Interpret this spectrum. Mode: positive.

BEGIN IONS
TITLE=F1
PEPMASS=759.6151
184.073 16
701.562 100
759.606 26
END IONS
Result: Tentative composition C44H85N2NaO4P+. (p = 0.73). RT = 317 s

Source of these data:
This injection: run type: pooled QC
Study: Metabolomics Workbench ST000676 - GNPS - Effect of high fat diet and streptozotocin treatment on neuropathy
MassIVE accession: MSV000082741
